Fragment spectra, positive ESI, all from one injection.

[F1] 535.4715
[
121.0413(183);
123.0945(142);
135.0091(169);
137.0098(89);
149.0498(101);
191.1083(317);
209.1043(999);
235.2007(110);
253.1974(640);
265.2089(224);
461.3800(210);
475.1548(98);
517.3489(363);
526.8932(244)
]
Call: Composition C34H63O4+; not identified further. This scan alone may not settle the call. Some main peaks are unassigned, so the spectrum may be mixed. It comes off at 13.6 min.

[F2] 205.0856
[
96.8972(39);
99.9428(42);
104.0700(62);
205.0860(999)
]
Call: Tentative composition C12H13O3+. This scan alone may not settle the call. It comes off at 13.6 min.

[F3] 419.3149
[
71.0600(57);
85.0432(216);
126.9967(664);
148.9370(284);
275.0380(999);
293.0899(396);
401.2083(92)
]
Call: Composition C26H43O4+; not identified further. This scan alone may not settle the call. Some main peaks are unassigned, so the spectrum may be mixed. It comes off at 13.7 min.

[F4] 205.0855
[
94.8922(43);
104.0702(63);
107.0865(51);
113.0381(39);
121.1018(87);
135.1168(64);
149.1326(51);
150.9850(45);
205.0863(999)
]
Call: Composition C12H13O3+; not identified further. This scan alone may not settle the call. It comes off at 13.8 min.

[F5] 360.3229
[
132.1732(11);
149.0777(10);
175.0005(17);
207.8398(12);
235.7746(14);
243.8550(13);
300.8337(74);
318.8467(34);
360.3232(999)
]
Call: Composition C22H43NNaO+; not identified further. Another ion of the same compound would help confirm this. It comes off at 14.0 min.

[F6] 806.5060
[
152.0068(50) (C3H3N3NaO3+);
219.1745(40) (C15H23O+);
241.1564(37) (C15H22NaO+);
370.1738(202) (C18H25N3NaO4+);
588.3413(153);
806.5088(999) (C48H69N3NaO6+ precursor)
]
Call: [M+Na]+ of C48H69N3O6; a weak lead is CC(C)Cc1cc(Cn2c(=O)n(Cc3cc(CC(C)C)c(O)c(C(C)(C)C)c3)c(=O)n(Cc3cc(CC(C)C)c(O)c(C(C)(C)C)c3)c2=O)cc(C(C)(C)C)c1O or something close to it. Class: Benzene and substituted derivatives. It comes off at 14.0 min.
Ranked candidates for C48H69N3O6 [M+Na]+: Irganox 3114, CC(C)(C)c1cc(Cn2c(=O)n(Cc3cc(C(C)(C)C)c(O)c(C(C)(C)C)c3)c(=O)n(Cc3cc(C(C)(C)C)c(O)c(C(C)(C)C)c3)c2=O)cc(C(C)(C)C)c1O: 0.30; CC(C)Cc1cc(Cn2c(=O)n(Cc3cc(CC(C)C)c(O)c(C(C)(C)C)c3)c(=O)n(Cc3cc(CC(C)C)c(O)c(C(C)(C)C)c3)c2=O)cc(C(C)(C)C)c1O: 0.03; something else: 0.67

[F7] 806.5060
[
241.1423(91);
370.1752(490) (C20H24N3O4+);
588.3094(999) (C37H43NNaO4+);
806.5039(451) (C48H69N3NaO6+ precursor)
]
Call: C48H69N3NaO6+; most likely C48H69N3O6 as [M+Na]+. No structure assigned. Class: Benzene and substituted derivatives. This scan alone may not settle the call. It comes off at 14.0 min.
Ranked candidates for C48H69N3O6 [M+Na]+: Irganox 3114, CC(C)(C)c1cc(Cn2c(=O)n(Cc3cc(C(C)(C)C)c(O)c(C(C)(C)C)c3)c(=O)n(Cc3cc(C(C)(C)C)c(O)c(C(C)(C)C)c3)c2=O)cc(C(C)(C)C)c1O: 0.30; something else: 0.70

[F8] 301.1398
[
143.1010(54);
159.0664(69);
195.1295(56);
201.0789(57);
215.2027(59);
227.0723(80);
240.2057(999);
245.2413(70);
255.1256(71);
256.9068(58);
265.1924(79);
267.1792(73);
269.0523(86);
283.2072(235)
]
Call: Fragments with one fitting formula: 159.0664 C8H7N4+. It comes off at 14.1 min.

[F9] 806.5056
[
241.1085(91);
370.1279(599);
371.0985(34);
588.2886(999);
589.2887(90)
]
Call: Tentative composition C48H69N3NaO6+. This scan alone may not settle the call. It comes off at 14.2 min.

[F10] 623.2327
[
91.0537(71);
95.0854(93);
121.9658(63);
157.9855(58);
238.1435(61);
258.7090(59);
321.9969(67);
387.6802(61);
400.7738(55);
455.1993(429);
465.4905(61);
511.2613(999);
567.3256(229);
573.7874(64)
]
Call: Fragments with one fitting formula: 95.0854 C7H11+, 91.0537 C7H7+. It comes off at 14.2 min.

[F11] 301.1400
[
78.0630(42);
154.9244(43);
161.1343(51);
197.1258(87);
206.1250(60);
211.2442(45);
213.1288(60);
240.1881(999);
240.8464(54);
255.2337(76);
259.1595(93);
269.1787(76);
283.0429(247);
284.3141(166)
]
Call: Tentative composition C16H22NaO4+. This scan alone may not settle the call. It comes off at 14.3 min.

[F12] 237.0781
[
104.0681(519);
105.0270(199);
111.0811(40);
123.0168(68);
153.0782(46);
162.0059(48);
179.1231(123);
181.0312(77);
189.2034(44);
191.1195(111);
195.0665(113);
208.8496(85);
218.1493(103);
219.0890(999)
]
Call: Tentative composition C12H14ClN2O+. This scan alone may not settle the call. Some main peaks are unassigned, so the spectrum may be mixed. It comes off at 14.4 min.

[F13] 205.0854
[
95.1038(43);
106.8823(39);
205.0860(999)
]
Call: Tentative composition C12H13O3+. This scan alone may not settle the call. It comes off at 14.4 min.

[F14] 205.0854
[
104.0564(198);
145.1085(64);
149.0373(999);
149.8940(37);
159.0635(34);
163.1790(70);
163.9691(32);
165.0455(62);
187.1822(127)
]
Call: Tentative composition C12H13O3+. This scan alone may not settle the call. It comes off at 14.4 min.

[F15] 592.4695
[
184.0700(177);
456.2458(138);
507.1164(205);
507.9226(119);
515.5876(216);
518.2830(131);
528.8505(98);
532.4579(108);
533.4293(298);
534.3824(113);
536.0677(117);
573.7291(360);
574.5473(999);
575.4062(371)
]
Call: Composition C32H67NO6P+; not identified further. This scan alone may not settle the call. Some main peaks are unassigned, so the spectrum may be mixed. It comes off at 14.5 min.

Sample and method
Species: Homo sapiens
Acquired on: LTQ Velos ETD
Study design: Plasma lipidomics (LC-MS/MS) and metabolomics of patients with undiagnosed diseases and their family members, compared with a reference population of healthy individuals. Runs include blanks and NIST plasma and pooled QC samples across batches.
Method: LC-MS/MS lipidomics, positive mode
Clinical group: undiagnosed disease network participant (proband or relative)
Material: blood plasma
Title: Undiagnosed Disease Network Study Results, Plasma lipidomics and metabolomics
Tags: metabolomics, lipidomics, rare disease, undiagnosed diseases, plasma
